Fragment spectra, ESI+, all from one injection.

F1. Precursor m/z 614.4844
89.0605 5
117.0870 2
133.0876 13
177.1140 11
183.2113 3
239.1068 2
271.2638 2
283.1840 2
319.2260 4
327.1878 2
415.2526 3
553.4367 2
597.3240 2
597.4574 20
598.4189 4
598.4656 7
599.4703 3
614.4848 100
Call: Best ion formula, uncertain: C31H68NO10+. Confidence 0.50. tR 6.5 min.
Peak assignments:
  89.0605 C4H9O2+
  133.0876 C6H13O3+
  183.2113 C13H27+
  271.2638 C17H35O2+
  319.2260 C20H31O3+
  415.2526 C18H39O10+
  553.4367 C29H61O9+
  597.4574 C31H65O10+
  614.4848 precursor

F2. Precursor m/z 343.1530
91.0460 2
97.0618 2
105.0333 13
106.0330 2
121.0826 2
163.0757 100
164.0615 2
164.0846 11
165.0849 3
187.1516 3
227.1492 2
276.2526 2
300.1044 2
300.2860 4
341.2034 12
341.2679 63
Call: [M+H]+ of C20H22O5; best candidate, uncertain: Di(propylene glycol) dibenzoate, CC(COCC(C)OC(=O)c1ccccc1)OC(=O)c1ccccc1. Confidence 0.60. tR 6.4 min.
Structure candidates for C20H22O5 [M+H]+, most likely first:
  0.60 Di(propylene glycol) dibenzoate, CC(COCC(C)OC(=O)c1ccccc1)OC(=O)c1ccccc1
  0.05 2-(2-benzoyloxypropoxy)propyl benzoate, CC(COC(=O)c1ccccc1)OCC(C)OC(=O)c1ccccc1
  0.03 3-(2-benzoyloxypropoxy)propyl benzoate, CC(COCCCOC(=O)c1ccccc1)OC(=O)c1ccccc1
  0.32 something else
Peak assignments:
  105.0333 C7H5O+
  163.0757 C10H11O2+

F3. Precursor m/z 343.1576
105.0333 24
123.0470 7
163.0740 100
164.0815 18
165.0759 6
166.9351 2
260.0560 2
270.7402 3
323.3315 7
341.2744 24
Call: Formula candidates: C18H23N4OS+ (score 0.19, explains 66%). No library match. tR 8.6 min.

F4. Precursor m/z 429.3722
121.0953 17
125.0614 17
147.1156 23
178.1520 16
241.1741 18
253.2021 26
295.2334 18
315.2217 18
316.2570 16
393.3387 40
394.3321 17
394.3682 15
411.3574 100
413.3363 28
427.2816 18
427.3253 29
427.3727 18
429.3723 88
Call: Best ion formula, uncertain: C29H49O2+. Much of the strong signal is not assigned to this ion. tR 7.5 min.

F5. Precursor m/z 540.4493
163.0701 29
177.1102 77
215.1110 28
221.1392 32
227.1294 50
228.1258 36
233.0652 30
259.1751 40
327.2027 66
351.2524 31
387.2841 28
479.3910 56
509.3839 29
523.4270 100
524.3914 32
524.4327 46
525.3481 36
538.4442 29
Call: Losses from the precursor: NH3 to 523.4270. No formula scored well. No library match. tR 7.1 min.

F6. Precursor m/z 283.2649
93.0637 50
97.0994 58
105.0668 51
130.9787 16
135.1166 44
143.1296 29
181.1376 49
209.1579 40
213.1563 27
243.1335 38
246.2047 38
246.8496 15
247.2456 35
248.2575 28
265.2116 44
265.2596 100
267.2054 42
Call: Best ion formula, uncertain: C18H35O2+. This scan alone may not settle the call. Much of the strong signal is not assigned to this ion. tR 7.9 min.

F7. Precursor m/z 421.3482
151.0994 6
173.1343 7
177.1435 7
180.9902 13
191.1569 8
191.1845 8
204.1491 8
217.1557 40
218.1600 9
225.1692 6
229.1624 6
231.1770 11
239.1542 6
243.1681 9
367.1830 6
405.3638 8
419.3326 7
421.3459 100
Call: Best ion formula, uncertain: C30H45O+. This scan alone may not settle the call. tR 8.6 min.

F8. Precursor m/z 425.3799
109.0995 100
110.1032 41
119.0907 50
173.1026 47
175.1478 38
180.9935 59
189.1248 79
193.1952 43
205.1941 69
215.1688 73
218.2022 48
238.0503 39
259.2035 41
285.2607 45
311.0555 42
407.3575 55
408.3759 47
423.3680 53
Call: Best ion formula, uncertain: C30H49O+. This scan alone may not settle the call. Much of the strong signal is not assigned to this ion. tR 8.8 min.

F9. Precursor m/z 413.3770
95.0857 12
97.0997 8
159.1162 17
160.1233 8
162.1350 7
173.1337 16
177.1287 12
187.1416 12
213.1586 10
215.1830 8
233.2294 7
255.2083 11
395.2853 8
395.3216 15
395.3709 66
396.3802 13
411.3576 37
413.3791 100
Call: Best ion formula, uncertain: C29H49O+. Confidence 0.88. tR 8.4 min.
Peak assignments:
  95.0857 C7H11+
  97.0997 C7H13+
  159.1162 C12H15+
  173.1337 C13H17+
  177.1287 C12H17O+
  255.2083 C19H27+
  395.3709 C29H47+
  413.3791 precursor

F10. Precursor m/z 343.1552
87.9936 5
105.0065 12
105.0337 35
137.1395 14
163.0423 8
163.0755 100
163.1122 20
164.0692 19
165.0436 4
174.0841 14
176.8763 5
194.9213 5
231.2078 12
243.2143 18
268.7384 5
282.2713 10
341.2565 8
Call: [M+H]+ of C20H22O5; best candidate, uncertain: Di(propylene glycol) dibenzoate, CC(COCC(C)OC(=O)c1ccccc1)OC(=O)c1ccccc1. Confidence 0.68. tR 8.6 min.
Structure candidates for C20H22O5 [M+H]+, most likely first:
  0.68 Di(propylene glycol) dibenzoate, CC(COCC(C)OC(=O)c1ccccc1)OC(=O)c1ccccc1
  0.04 3-(3-benzoyloxypropoxy)propyl benzoate, O=C(OCCCOCCCOC(=O)c1ccccc1)c1ccccc1
  0.03 2-(2-benzoyloxypropoxy)propyl benzoate, CC(COC(=O)c1ccccc1)OCC(C)OC(=O)c1ccccc1
  0.25 something else
Peak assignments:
  105.0337 C7H5O+
  163.0755 C10H11O2+
  163.1122 C11H15O+

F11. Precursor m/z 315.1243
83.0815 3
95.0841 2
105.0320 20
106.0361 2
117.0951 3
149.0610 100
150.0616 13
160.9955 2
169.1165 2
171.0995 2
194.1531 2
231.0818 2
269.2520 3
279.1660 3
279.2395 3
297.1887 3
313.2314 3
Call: Likely Diethylene glycol dibenzoate, O=C(OCCOCCOC(=O)c1ccccc1)c1ccccc1 (C18H18O5, [M+H]+). Confidence 0.86. tR 6.0 min.
Structure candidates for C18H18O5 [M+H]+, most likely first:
  0.86 Diethylene glycol dibenzoate, O=C(OCCOCCOC(=O)c1ccccc1)c1ccccc1
  0.14 something else
Peak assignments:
  105.0320 C7H5O+ benzoyl
  149.0610 C9H9O2+ (piece *CCOC(=O)c1ccccc1)

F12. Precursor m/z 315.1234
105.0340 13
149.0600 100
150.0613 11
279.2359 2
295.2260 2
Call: Likely Diethylene glycol dibenzoate, O=C(OCCOCCOC(=O)c1ccccc1)c1ccccc1 (C18H18O5, [M+H]+). Confidence 0.87. tR 5.9 min.
Structure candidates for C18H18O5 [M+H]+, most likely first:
  0.87 Diethylene glycol dibenzoate, O=C(OCCOCCOC(=O)c1ccccc1)c1ccccc1
  0.13 something else
Peak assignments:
  105.0340 C7H5O+ benzoyl
  149.0600 C9H9O2+ (piece *CCOC(=O)c1ccccc1)

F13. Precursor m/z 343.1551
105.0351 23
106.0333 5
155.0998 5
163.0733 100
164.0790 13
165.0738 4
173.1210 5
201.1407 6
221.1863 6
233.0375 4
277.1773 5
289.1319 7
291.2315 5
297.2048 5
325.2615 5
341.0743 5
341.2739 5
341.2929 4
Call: Best ion formula, uncertain: C20H23O5+. This scan alone may not settle the call. Much of the strong signal is not assigned to this ion. tR 5.8 min.

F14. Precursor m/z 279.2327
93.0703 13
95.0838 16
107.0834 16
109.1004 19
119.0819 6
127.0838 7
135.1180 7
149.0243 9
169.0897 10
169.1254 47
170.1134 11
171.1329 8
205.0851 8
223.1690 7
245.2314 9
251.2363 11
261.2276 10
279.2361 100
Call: Losses from the precursor: CO to 251.2363, C4H8 to 223.1690. Low-mass fragments fit 135.1180 C10H15+. No formula scored well. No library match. tR 6.3 min.

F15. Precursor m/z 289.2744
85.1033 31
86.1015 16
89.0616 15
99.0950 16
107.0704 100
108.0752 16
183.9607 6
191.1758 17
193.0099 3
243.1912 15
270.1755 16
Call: The ion is C17H37O3+. This scan alone may not settle the call. tR 6.8 min.

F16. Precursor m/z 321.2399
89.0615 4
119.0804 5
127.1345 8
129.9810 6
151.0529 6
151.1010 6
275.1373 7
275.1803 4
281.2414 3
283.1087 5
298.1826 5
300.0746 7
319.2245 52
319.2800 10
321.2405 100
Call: Best ion formula, uncertain: C20H33O3+. May be an in-source fragment. tR 6.3 min.

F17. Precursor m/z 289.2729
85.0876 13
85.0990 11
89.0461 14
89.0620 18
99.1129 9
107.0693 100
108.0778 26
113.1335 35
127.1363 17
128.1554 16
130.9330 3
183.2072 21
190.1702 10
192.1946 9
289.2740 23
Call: Ion C17H37O3+, likely [M+H]+ of C17H36O3; structure open. This scan alone may not settle the call. Confidence 0.89. tR 6.8 min.
Structure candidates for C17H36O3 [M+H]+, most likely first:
  0.10 2-(2-tridecoxyethoxy)ethanol, CCCCCCCCCCCCCOCCOCCO
  0.90 something else
Peak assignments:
  107.0693 C4H11O3+
  113.1335 C8H17+
  289.2740 precursor

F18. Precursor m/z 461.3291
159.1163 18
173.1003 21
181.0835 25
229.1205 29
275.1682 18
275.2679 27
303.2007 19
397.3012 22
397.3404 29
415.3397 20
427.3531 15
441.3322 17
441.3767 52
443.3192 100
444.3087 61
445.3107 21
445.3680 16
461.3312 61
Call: Losses from the precursor: H2O to 443.3192. No formula scored well. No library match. tR 7.5 min.

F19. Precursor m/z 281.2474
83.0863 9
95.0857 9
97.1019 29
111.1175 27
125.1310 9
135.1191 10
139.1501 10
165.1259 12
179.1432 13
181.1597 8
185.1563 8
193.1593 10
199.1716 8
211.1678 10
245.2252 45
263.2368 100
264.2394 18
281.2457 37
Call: Ion C18H33O2+, likely [M+H]+ of C18H32O2; structure open. Likely class: Fatty Acyls. Confidence 0.83. tR 6.2 min.
Peak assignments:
  83.0863 C6H11+
  95.0857 C7H11+
  97.1019 C7H13+
  111.1175 C8H15+
  125.1310 C9H17+
  165.1259 C11H17O+
  179.1432 C12H19O+
  181.1597 C12H21O+
  193.1593 C13H21O+
  211.1678 C13H23O2+
  245.2252 C18H29+
  263.2368 C18H31O+
  281.2457 precursor

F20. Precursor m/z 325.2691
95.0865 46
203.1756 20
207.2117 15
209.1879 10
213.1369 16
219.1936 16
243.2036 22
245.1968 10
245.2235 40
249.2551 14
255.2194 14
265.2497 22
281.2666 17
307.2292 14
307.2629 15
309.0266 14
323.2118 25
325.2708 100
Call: Best ion formula, uncertain: C20H37O3+. This scan alone may not settle the call. Confidence 0.68. tR 7.1 min.
Structure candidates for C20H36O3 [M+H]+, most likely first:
  0.27 CC(CCC1C(C)(O)CCC2C(C)(C)CCCC21C)CC(=O)O
  0.73 something else
Peak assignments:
  95.0865 C7H11+
  207.2117 C15H27+
  209.1879 C14H25O+
  219.1936 C12H27O3+
  245.2235 C18H29+
  249.2551 C18H33+
  265.2497 C18H33O+
  307.2629 C20H35O2+
  325.2708 precursor

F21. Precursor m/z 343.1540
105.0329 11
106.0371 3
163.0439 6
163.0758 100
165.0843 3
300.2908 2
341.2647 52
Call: Likely Di(propylene glycol) dibenzoate, CC(COCC(C)OC(=O)c1ccccc1)OC(=O)c1ccccc1 (C20H22O5, [M+H]+). This scan alone may not settle the call. Confidence 0.77. tR 6.4 min.
Structure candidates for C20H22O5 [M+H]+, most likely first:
  0.77 Di(propylene glycol) dibenzoate, CC(COCC(C)OC(=O)c1ccccc1)OC(=O)c1ccccc1
  0.05 2-(2-benzoyloxypropoxy)propyl benzoate, CC(COC(=O)c1ccccc1)OCC(C)OC(=O)c1ccccc1
  0.18 something else
Peak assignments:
  105.0329 C7H5O+ benzoyl
  163.0758 C10H11O2+ (piece *CC(C)OC(=O)c1ccccc1)

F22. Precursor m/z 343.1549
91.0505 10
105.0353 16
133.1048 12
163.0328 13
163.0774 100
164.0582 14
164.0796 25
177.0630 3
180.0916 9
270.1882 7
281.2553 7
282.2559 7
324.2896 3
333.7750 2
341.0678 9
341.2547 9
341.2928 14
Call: Best ion formula, uncertain: C20H23O5+. This scan alone may not settle the call. Much of the strong signal is not assigned to this ion. tR 8.5 min.

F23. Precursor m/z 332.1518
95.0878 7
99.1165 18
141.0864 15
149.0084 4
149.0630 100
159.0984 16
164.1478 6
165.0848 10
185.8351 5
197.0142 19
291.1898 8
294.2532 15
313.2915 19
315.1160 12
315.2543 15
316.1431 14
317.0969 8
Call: The ion is C18H22NO5+. This scan alone may not settle the call. Much of the strong signal is not assigned to this ion. tR 7.5 min.

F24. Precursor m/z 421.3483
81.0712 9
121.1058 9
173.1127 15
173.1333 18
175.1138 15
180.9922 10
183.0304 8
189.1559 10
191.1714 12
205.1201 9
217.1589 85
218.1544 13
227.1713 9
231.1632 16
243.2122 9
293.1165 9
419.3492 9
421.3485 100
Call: Best ion formula, uncertain: C30H45O+. This scan alone may not settle the call. tR 8.7 min.

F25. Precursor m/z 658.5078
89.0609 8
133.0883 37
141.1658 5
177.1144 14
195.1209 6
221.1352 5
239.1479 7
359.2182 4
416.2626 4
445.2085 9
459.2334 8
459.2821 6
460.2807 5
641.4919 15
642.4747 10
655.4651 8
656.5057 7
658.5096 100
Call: Best ion formula, uncertain: C33H72NO11+. Confidence 0.75. tR 6.7 min.
Peak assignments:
  89.0609 C4H9O2+
  195.1209 C8H19O5+
  239.1479 C10H23O6+
  359.2182 C22H31O4+
  459.2821 C20H43O11+
  642.4747 C32H68NO11+
  658.5096 precursor

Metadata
Source given for the study: environmental samples
MS platform: maXis
Treatment: cadaver decomposition
Method: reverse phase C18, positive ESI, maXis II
Setting: semi-arid steppe facility
Material: soil swab near human cadaver
Study: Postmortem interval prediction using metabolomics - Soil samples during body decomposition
